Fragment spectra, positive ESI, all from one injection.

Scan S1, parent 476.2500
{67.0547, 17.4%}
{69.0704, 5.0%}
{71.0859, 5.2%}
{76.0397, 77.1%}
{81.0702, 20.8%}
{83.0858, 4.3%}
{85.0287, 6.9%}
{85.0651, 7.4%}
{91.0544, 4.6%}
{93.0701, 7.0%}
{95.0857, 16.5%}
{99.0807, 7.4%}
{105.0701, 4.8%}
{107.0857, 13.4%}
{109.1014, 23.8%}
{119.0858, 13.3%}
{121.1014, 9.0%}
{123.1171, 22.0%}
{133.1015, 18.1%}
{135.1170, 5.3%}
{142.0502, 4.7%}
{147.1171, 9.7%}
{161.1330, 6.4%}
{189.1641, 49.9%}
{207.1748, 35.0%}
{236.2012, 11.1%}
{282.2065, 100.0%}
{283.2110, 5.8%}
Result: Likely formula C22H37NO10 ([M+H]+, ion C22H38NO10+). Elutes at 213 s.
Peaks: 282.2065 C16H28NO3+ | 236.2012 C15H26NO+ | 207.1748 C14H23O+ | 189.1641 C14H21+ | 161.1330 C12H17+ | 147.1171 C11H15+ | 142.0502 C6H8NO3+ | 135.1170 C10H15+ | 133.1015 C10H13+ | 123.1171 C9H15+ | 121.1014 C9H13+ | 119.0858 C9H11+ | 109.1014 C8H13+ | 107.0857 C8H11+ | 105.0701 C8H9+ | 99.0807 C6H11O+ | 95.0857 C7H11+ | 93.0701 C7H9+ | 91.0544 C7H7+ | 85.0651 C5H9O+ | 85.0287 C4H5O2+ | 83.0858 C6H11+ | 81.0702 C6H9+ | 76.0397 C2H6NO2+ | 71.0859 C5H11+ | 69.0704 C5H9+ | 67.0547 C5H7+

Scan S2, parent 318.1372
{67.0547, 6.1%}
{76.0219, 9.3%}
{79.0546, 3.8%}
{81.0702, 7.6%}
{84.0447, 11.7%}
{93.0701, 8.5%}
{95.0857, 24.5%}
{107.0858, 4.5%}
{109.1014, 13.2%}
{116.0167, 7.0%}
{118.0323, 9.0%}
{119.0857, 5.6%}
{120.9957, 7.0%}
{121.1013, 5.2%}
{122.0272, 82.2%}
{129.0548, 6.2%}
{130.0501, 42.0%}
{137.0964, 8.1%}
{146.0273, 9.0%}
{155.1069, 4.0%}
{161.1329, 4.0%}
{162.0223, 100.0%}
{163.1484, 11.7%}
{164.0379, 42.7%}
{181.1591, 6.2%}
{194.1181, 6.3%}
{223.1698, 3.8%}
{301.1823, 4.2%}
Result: Tentative composition C14H24NO5S+. Elutes at 213 s.
Peaks: 194.1181 C11H16NO2+ | 181.1591 C12H21O+ | 164.0379 C5H10NO3S+ | 163.1484 C12H19+ | 162.0223 C5H8NO3S+ | 146.0273 C5H8NO2S+ | 137.0964 C9H13O+ | 130.0501 C5H8NO3+ | 129.0548 C6H9O3+ | 122.0272 C3H8NO2S+ | 121.1013 C9H13+ | 120.9957 C3H5O3S+ | 119.0857 C9H11+ | 118.0323 C4H8NOS+ | 116.0167 C4H6NOS+ | 109.1014 C8H13+ | 107.0858 C8H11+ | 95.0857 C7H11+ | 93.0701 C7H9+ | 84.0447 C4H6NO+ | 81.0702 C6H9+ | 76.0219 C2H6NS+ | 67.0547 C5H7+

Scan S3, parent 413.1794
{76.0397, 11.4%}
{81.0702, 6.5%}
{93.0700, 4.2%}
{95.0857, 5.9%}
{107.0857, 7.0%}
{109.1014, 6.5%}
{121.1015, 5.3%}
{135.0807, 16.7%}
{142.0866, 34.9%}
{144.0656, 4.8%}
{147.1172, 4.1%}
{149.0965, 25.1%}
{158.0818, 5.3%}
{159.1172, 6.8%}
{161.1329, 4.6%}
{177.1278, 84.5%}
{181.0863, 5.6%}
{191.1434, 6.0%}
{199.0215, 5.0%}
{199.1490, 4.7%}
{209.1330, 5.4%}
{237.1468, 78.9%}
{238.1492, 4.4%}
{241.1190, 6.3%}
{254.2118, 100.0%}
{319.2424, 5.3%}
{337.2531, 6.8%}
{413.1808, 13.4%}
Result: Likely formula C18H30O9 ([M+Na]+, ion C18H30NaO9+). Another ion of the same compound would help confirm this. Elutes at 214 s.
Peaks: 413.1808 C18H30NaO9+ precursor | 237.1468 C12H22NaO3+ | 209.1330 C16H17+ | 199.1490 C15H19+ | 199.0215 C6H8NaO6+ | 191.1434 C13H19O+ | 181.0863 C10H13O3+ | 177.1278 C12H17O+ | 161.1329 C12H17+ | 159.1172 C12H15+ | 149.0965 C10H13O+ | 147.1172 C11H15+ | 135.0807 C9H11O+ | 121.1015 C9H13+ | 109.1014 C8H13+ | 107.0857 C8H11+ | 95.0857 C7H11+ | 93.0700 C7H9+ | 81.0702 C6H9+

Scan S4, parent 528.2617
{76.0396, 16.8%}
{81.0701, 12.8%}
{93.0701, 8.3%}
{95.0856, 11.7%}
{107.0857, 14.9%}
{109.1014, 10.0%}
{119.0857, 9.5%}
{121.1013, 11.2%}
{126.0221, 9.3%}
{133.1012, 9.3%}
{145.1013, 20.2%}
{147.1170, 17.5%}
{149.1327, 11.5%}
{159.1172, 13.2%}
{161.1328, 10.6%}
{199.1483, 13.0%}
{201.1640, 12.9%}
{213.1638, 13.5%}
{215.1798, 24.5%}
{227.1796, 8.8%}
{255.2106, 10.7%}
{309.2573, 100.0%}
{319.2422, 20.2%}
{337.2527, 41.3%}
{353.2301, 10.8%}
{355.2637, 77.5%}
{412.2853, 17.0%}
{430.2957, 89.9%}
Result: Likely formula C26H41NO8S ([M+H]+, ion C26H42NO8S+). Elutes at 216 s.
Chance of each structure for C26H41NO8S [M+H]+: CC(CCC(=O)NCC(=O)O)C1CCC2C3CCC4CC(OS(=O)(=O)O)CCC4(C)C3CC(=O)C12C (in silico): 0.12 | none of these: 0.88
Peaks: 430.2957 C26H40NO4+ (loss of H2O4S) | 412.2853 C23H40O6+• | 355.2637 C24H35O2+ | 353.2301 C24H33S+ | 337.2527 C24H33O+ | 319.2422 C24H31+ | 309.2573 C23H33+ | 255.2106 C19H27+ | 227.1796 C17H23+ | 215.1798 C16H23+ | 213.1638 C16H21+ | 201.1640 C15H21+ | 199.1483 C15H19+ | 161.1328 C12H17+ | 159.1172 C12H15+ | 149.1327 C11H17+ | 147.1170 C11H15+ | 145.1013 C11H13+ | 133.1012 C10H13+ | 126.0221 C2H8NO3S+ | 121.1013 C9H13+ | 119.0857 C9H11+ | 109.1014 C8H13+ | 107.0857 C8H11+ | 95.0856 C7H11+ | 93.0701 C7H9+ | 81.0701 C6H9+ | 76.0396 C2H6NO2+

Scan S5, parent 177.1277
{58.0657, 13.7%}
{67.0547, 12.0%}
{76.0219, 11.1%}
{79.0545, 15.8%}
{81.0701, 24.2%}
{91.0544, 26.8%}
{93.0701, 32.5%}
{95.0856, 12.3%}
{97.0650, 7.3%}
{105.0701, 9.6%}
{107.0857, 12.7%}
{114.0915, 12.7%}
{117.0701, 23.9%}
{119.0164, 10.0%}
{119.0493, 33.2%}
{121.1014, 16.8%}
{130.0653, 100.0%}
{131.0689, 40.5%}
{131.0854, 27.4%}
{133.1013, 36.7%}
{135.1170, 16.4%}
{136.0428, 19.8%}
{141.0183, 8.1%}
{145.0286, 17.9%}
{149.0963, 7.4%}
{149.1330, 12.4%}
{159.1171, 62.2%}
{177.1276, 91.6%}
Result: Composition C12H17O+; not identified further. May be an in-source fragment. Elutes at 217 s.
Peaks: 177.1276 C12H17O+ precursor | 159.1171 C12H15+ (loss of H2O) | 149.1330 C11H17+ (loss of CO) | 149.0963 C10H13O+ (loss of C2H4) | 135.1170 C10H15+ (loss of C2H2O) | 133.1013 C10H13+ (loss of C2H4O) | 131.0854 C10H11+ (loss of C2H6O) | 121.1014 C9H13+ (loss of C3H4O) | 119.0493 C8H7O+ (loss of C4H10) | 117.0701 C9H9+ (loss of C3H8O) | 107.0857 C8H11+ (loss of C4H6O) | 105.0701 C8H9+ (loss of C4H8O) | 97.0650 C6H9O+ (loss of C6H8) | 95.0856 C7H11+ (loss of C5H6O) | 93.0701 C7H9+ (loss of C5H8O) | 91.0544 C7H7+ (loss of C5H10O) | 81.0701 C6H9+ (loss of C6H8O) | 79.0545 C6H7+ (loss of C6H10O) | 67.0547 C5H7+

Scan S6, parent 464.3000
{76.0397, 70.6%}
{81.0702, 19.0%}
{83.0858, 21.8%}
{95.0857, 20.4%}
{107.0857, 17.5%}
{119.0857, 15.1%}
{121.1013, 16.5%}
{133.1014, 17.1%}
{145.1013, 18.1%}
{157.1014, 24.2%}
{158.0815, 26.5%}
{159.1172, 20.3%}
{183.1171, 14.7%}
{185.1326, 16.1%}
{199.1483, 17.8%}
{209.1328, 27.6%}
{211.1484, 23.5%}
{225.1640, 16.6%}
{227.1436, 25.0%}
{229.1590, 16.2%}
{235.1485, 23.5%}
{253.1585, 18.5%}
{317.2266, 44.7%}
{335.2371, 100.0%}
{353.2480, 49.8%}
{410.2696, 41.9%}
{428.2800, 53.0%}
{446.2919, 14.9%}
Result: [M+H]+ of C26H41NO6; a weak lead is 7-oxo-glycodeoxycholate, CC(CCC(=O)NCC(=O)O)C1CCC2C3C(=O)CC4CC(O)CCC4(C)C3CC(O)C12C or something close to it. Elutes at 218 s.
Chance of each structure for C26H41NO6 [M+H]+: 7-oxo-glycodeoxycholate, CC(CCC(=O)NCC(=O)O)C1CCC2C3C(=O)CC4CC(O)CCC4(C)C3CC(O)C12C: 0.16 | none of these: 0.84
Peaks: 446.2919 C26H40NO5+ (loss of H2O) | 428.2800 C26H38NO4+ (loss of 2 H2O) | 410.2696 C26H36NO3+ (loss of 3 H2O) | 353.2480 C24H33O2+ | 335.2371 C24H31O+ | 317.2266 C24H29+ | 253.1585 C18H21O+ | 235.1485 C18H19+ | 229.1590 C16H21O+ | 227.1436 C16H19O+ | 225.1640 C17H21+ | 211.1484 C16H19+ | 209.1328 C16H17+ | 199.1483 C15H19+ | 185.1326 C14H17+ | 183.1171 C14H15+ | 159.1172 C12H15+ | 158.0815 C7H12NO3+ | 157.1014 C12H13+ | 145.1013 C11H13+ | 133.1014 C10H13+ | 121.1013 C9H13+ | 119.0857 C9H11+ | 107.0857 C8H11+ | 95.0857 C7H11+ | 83.0858 C6H11+ | 81.0702 C6H9+ | 76.0397 C2H6NO2+

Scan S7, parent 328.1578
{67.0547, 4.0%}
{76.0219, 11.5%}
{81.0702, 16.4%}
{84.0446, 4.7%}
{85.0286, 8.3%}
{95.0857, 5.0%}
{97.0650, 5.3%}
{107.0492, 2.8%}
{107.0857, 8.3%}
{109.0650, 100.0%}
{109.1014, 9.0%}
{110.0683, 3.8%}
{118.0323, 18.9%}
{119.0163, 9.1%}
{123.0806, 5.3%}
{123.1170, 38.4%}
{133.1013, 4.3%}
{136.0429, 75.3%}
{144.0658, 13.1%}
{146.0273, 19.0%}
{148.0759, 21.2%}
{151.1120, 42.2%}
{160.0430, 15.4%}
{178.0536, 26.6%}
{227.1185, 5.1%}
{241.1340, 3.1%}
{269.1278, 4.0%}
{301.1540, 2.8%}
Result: Candidate ion formulas, none certain: C16H26NO4S+ (score 0.62, explains 97%). The first would be C16H25NO4S as [M+H]+. Under C16H26NO4S+: peaks explained: 178.0536 C6H12NO3S+, 160.0430 C6H10NO2S+, 151.1120 C10H15O+, 148.0759 C9H10NO+, 146.0273 C5H8NO2S+, 144.0658 C6H10NO3+, 136.0429 C4H10NO2S+, 133.1013 C10H13+, 123.1170 C9H15+, 123.0806 C8H11O+, 119.0163 C4H7O2S+, 118.0323 C4H8NOS+, 109.1014 C8H13+, 109.0650 C7H9O+, 107.0857 C8H11+, 97.0650 C6H9O+, 95.0857 C7H11+, 85.0286 C4H5O2+, 84.0446 C4H6NO+, 81.0702 C6H9+, 76.0219 C2H6NS+, 67.0547 C5H7+. Elutes at 219 s.

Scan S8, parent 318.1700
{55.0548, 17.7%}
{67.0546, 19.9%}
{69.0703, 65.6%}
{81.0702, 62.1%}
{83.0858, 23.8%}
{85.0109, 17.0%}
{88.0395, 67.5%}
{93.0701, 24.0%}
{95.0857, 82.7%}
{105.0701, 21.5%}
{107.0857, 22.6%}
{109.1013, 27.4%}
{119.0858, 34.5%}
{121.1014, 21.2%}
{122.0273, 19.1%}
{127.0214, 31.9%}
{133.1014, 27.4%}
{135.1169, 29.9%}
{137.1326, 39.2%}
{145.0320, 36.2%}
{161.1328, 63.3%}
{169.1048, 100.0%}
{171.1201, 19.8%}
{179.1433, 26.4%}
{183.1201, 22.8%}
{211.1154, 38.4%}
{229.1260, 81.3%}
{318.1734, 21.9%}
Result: Small ions: 161.1328 C12H17+, 137.1326 C10H17+, 135.1169 C10H15+, 133.1014 C10H13+, 121.1014 C9H13+, 119.0858 C9H11+, 109.1013 C8H13+, 107.0857 C8H11+, 105.0701 C8H9+, 95.0857 C7H11+, 93.0701 C7H9+, 88.0395 C3H6NO2+, 83.0858 C6H11+, 81.0702 C6H9+, 69.0703 C5H9+, 67.0546 C5H7+, 55.0548 C4H7+. Elutes at 220 s.

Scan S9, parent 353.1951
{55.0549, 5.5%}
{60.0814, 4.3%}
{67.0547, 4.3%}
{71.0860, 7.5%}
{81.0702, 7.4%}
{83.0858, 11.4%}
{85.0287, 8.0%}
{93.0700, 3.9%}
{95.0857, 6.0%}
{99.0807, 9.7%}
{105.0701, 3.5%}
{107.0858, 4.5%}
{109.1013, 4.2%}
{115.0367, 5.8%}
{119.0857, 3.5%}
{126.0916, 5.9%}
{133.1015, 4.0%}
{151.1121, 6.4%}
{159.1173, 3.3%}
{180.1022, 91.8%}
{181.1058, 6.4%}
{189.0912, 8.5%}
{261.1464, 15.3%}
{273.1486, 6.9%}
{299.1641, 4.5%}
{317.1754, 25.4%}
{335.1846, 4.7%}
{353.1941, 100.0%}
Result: Composition C19H29O6+; not identified further. This scan alone may not settle the call. Elutes at 221 s.

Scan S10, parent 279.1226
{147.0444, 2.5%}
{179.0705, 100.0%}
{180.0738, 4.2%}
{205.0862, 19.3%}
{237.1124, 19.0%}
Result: Losses from the precursor: C2H2O to 237.1124. Candidate ion formulas, none certain: C15H19O5+ (score 0.88, explains 90%). The first would be C15H18O5 as [M+H]+. Under C15H19O5+: fragment formulas: 237.1124 C13H17O4+, 205.0862 C12H13O3+, 179.0705 C10H11O3+. Elutes at 221 s.

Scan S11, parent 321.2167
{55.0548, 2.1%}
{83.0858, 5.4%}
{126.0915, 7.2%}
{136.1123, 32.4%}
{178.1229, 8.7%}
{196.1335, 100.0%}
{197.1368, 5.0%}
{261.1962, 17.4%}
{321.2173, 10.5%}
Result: Composition C21H30NaO+; not identified further. Another ion of the same compound would help confirm this. Much of the strong signal is not assigned to this ion. Elutes at 222 s.

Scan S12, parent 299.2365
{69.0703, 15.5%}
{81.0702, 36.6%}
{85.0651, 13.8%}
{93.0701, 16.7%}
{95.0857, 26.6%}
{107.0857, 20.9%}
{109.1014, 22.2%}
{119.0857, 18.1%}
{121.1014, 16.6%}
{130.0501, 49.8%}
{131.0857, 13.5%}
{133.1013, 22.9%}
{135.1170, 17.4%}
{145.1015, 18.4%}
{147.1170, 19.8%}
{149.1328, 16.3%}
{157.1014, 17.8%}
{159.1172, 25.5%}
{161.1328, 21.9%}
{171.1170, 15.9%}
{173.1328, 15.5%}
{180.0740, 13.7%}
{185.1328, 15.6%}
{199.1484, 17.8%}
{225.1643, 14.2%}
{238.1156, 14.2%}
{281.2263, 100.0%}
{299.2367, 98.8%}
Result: Losses from the precursor: H2O to 281.2263. Small ions: 173.1328 C13H17+, 171.1170 C13H15+, 161.1328 C12H17+, 159.1172 C12H15+, 157.1014 C12H13+, 149.1328 C11H17+, 147.1170 C11H15+, 145.1015 C11H13+, 135.1170 C10H15+, 133.1013 C10H13+, 131.0857 C10H11+, 121.1014 C9H13+, 119.0857 C9H11+, 109.1014 C8H13+, 107.0857 C8H11+, 95.0857 C7H11+, 93.0701 C7H9+, 81.0702 C6H9+, 69.0703 C5H9+. Elutes at 222 s.

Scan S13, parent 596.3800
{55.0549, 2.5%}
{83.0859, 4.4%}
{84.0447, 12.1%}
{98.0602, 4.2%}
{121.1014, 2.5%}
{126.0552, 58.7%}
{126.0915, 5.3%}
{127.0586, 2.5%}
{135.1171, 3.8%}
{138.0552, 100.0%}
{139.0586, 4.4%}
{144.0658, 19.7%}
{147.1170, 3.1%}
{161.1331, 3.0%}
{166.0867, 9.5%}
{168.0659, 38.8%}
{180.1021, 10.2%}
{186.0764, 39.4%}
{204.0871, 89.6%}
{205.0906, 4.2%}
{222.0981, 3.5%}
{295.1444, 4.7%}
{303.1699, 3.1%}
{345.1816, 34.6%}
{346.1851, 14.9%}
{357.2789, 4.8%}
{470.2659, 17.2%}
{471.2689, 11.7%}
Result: [M+H]+ of C32H53NO9; a weak lead is CC(=O)NC1C(OC2CC3C4CCC(C(C)CCC(=O)O)C4(C)CCC3C3(C)CCC(O)CC23)OC(CO)C(O)C1O or something close to it. Likely class: Steroids and steroid derivatives. Elutes at 223 s.
Chance of each structure for C32H53NO9 [M+H]+: CC(=O)NC1C(OC2CC3C4CCC(C(C)CCC(=O)O)C4(C)CCC3C3(C)CCC(O)CC23)OC(CO)C(O)C1O: 0.11 | CC(=O)NC1C(OC2CCC3(C)C(C2)CC(O)C2C3CCC3(C)C(C(C)CCC(=O)O)CCC23)OC(CO)C(O)C1O: 0.08 | CC(=O)NC1C(OC2CC3CC(O)CCC3(C)C3CCC4(C)C(C(C)CCC(=O)O)CCC4C23)OC(CO)C(O)C1O: 0.05 | CC(=O)NC1C(OC2CCC3(C)C(CCC4C3CC(O)C3(C)C(C(C)CCC(=O)O)CCC43)C2)OC(CO)C(O)C1O: 0.05 | CC(=O)NC1C(OC2CCC3(C)C(C2)C(O)CC2C4CCC(C(C)CCC(=O)O)C4(C)CCC23)OC(CO)C(O)C1O: 0.04 | none of these: 0.67
Peaks: 357.2789 C24H37O2+ | 204.0871 C8H14NO5+ | 186.0764 C8H12NO4+ | 180.1021 C10H14NO2+ | 168.0659 C8H10NO3+ | 166.0867 C9H12NO2+ | 144.0658 C6H10NO3+ | 138.0552 C7H8NO2+ | 126.0915 C7H12NO+ | 126.0552 C6H8NO2+ | 98.0602 C5H8NO+ | 84.0447 C4H6NO+ | 83.0859 C6H11+

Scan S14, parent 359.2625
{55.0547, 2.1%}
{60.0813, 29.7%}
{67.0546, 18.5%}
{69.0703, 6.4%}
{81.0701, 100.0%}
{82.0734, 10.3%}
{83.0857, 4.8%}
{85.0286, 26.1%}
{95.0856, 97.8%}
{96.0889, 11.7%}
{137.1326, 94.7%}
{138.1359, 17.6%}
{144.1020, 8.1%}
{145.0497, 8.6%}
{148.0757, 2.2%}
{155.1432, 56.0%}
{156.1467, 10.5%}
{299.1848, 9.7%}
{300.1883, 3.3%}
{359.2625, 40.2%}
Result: Small ions: 137.1326 C10H17+, 95.0856 C7H11+, 85.0286 C4H5O2+, 81.0701 C6H9+, 69.0703 C5H9+, 67.0546 C5H7+, 60.0813 C3H10N+. Often a marker: 85.0286 (the acylcarnitine marker); isomers are possible. Elutes at 224 s.

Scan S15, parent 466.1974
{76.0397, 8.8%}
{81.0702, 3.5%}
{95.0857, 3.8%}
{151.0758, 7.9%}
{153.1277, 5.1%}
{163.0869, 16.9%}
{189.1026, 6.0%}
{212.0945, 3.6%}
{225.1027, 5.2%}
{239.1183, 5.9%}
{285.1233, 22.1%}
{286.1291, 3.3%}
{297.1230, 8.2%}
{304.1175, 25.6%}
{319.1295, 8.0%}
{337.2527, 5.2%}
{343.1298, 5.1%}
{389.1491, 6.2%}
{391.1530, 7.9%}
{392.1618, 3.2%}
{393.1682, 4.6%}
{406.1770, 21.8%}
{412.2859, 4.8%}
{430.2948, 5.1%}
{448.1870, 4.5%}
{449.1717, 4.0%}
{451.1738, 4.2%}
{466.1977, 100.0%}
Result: Tentative composition C25H28N3O6+. Elutes at 225 s.
Chance of each structure for C25H27N3O6 [M+H]+: Uroerythrin, C=CC1=C(C)C(=O)N=C1C=c1[nH]c(=Cc2[nH]c(O)c(C)c2CCC(=O)O)c(CCC(=O)O)c1C: 0.09 | C=CC1=C(C)C(=O)NC1=Cc1[nH]c(C=C2NC(=O)C(C)=C2CCC(=O)O)c(CCC(=O)O)c1C: 0.07 | C=CC1=C(C)C(=Cc2[nH]c(C=C3NC(=O)C(C)=C3CCC(=O)O)c(CCC(=O)O)c2C)NC1=O: 0.04 | C=CC1=C(C)C(C=c2[nH]c(=Cc3[nH]c(O)c(C)c3CCC(=O)O)c(CCC(=O)O)c2C)=NC1=O: 0.03 | none of these: 0.77
Peaks: 466.1977 C25H28N3O6+ precursor | 451.1738 C24H25N3O6+• | 449.1717 C25H25N2O6+ (loss of NH3) | 448.1870 C25H26N3O5+ (loss of H2O) | 406.1770 C23H24N3O4+ (loss of C2H4O2) | 393.1682 C24H25O5+ (loss of CH3N3O) | 392.1618 C22H22N3O4+ (loss of C3H6O2) | 391.1530 C24H23O5+ (loss of CH5N3O) | 389.1491 C23H21N2O4+ (loss of C2H7NO2) | 343.1298 C18H19N2O5+ | 319.1295 C16H19N2O5+ | 304.1175 C16H18NO5+ | 297.1230 C17H17N2O3+ | 285.1233 C16H17N2O3+ | 239.1183 C15H15N2O+ | 225.1027 C14H13N2O+ | 212.0945 C13H12N2O+• | 189.1026 C11H13N2O+ | 163.0869 C9H11N2O+ | 153.1277 C10H17O+ | 151.0758 C9H11O2+ | 95.0857 C7H11+ | 81.0702 C6H9+ | 76.0397 C2H6NO2+

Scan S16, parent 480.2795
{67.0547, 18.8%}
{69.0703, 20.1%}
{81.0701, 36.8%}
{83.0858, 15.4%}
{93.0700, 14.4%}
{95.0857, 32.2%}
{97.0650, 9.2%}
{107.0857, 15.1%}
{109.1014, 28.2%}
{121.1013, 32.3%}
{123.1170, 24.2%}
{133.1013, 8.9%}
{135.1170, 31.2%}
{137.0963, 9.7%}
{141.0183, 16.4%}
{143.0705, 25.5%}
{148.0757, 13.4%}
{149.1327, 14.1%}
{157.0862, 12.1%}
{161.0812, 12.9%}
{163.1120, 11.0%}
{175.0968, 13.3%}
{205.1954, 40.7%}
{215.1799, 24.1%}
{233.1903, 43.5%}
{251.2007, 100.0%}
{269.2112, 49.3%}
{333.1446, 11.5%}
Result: Likely formula C22H38O10 ([M+NH4]+, ion C22H42NO10+). Elutes at 225 s.
Peaks: 333.1446 C14H23NO8+• | 269.2112 C16H29O3+ | 251.2007 C16H27O2+ | 233.1903 C16H25O+ | 215.1799 C16H23+ | 205.1954 C15H25+ | 175.0968 C8H15O4+ | 163.1120 C11H15O+ | 161.0812 C7H13O4+ | 157.0862 C8H13O3+ | 149.1327 C11H17+ | 143.0705 C7H11O3+ | 141.0183 C6H5O4+ | 137.0963 C9H13O+ | 135.1170 C10H15+ | 133.1013 C10H13+ | 123.1170 C9H15+ | 121.1013 C9H13+ | 109.1014 C8H13+ | 107.0857 C8H11+ | 97.0650 C6H9O+ | 95.0857 C7H11+ | 93.0700 C7H9+ | 83.0858 C6H11+ | 81.0701 C6H9+ | 69.0703 C5H9+ | 67.0547 C5H7+

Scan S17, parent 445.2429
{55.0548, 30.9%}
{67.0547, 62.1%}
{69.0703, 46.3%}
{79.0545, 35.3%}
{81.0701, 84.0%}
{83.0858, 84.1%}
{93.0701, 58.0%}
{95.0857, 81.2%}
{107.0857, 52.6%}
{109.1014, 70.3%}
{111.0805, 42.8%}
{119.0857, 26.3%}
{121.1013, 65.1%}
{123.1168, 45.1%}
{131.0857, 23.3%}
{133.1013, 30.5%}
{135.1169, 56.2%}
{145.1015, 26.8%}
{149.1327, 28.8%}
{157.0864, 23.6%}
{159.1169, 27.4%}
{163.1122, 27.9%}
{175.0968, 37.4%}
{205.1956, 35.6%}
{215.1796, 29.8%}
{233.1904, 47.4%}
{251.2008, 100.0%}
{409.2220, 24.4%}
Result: Composition C22H37O9+; not identified further. This scan alone may not settle the call. Elutes at 226 s.
Peaks: 409.2220 C22H33O7+ (loss of 2 H2O) | 251.2008 C16H27O2+ | 233.1904 C16H25O+ | 215.1796 C16H23+ | 205.1956 C15H25+ | 175.0968 C8H15O4+ | 163.1122 C11H15O+ | 159.1169 C12H15+ | 157.0864 C8H13O3+ | 149.1327 C11H17+ | 145.1015 C11H13+ | 135.1169 C10H15+ | 133.1013 C10H13+ | 131.0857 C10H11+ | 123.1168 C9H15+ | 121.1013 C9H13+ | 119.0857 C9H11+ | 111.0805 C7H11O+ | 109.1014 C8H13+ | 107.0857 C8H11+ | 95.0857 C7H11+ | 93.0701 C7H9+ | 83.0858 C6H11+ | 81.0701 C6H9+ | 79.0545 C6H7+ | 69.0703 C5H9+ | 67.0547 C5H7+ | 55.0548 C4H7+

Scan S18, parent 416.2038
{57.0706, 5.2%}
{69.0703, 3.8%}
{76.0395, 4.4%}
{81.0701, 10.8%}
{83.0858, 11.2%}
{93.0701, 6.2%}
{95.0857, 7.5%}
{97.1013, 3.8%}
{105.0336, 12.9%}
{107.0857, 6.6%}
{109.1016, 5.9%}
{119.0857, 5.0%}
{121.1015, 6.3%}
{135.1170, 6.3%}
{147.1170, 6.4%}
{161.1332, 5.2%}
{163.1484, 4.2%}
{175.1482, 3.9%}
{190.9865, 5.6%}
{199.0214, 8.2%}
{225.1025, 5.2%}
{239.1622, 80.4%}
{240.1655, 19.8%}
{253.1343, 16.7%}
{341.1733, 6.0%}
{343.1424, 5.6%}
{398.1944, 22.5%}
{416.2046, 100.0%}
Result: Tentative composition C21H31NNaO6+. This scan alone may not settle the call. Elutes at 226 s.
Peaks: 416.2046 C21H31NNaO6+ precursor | 398.1944 C21H29NNaO5+ (loss of H2O) | 341.1733 C19H26NaO4+ (loss of C2H5NO2) | 239.1622 C12H24NaO3+ | 199.0214 C6H8NaO6+ | 175.1482 C13H19+ | 163.1484 C12H19+ | 161.1332 C12H17+ | 147.1170 C11H15+ | 135.1170 C10H15+ | 121.1015 C9H13+ | 119.0857 C9H11+ | 109.1016 C8H13+ | 107.0857 C8H11+ | 105.0336 C7H5O+ | 97.1013 C7H13+ | 95.0857 C7H11+ | 93.0701 C7H9+ | 83.0858 C6H11+ | 81.0701 C6H9+ | 76.0395 C2H6NO2+ | 69.0703 C5H9+ | 57.0706 C4H9+

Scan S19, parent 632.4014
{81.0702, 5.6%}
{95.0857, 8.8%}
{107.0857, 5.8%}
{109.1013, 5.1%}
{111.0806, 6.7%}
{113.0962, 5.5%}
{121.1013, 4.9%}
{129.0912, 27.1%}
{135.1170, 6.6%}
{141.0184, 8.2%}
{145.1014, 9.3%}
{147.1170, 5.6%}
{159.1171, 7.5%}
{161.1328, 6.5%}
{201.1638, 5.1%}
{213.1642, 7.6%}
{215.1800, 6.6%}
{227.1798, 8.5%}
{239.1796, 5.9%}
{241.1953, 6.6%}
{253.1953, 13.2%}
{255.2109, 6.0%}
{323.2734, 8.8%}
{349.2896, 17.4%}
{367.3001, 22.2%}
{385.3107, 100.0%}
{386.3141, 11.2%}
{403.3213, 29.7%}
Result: Likely formula C32H54O11 ([M+NH4]+, ion C32H58NO11+). Elutes at 227 s.

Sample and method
Organism or sample type: Homo sapiens
Acquired on: Q Exactive
Preparation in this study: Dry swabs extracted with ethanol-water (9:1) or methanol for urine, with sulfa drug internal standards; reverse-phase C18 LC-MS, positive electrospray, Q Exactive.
Clinical group: healthy
Extract: methanol
Material: urine
Method: C18 positive ESI, Q Exactive
Dataset: Amerindians UrbanizationGradient
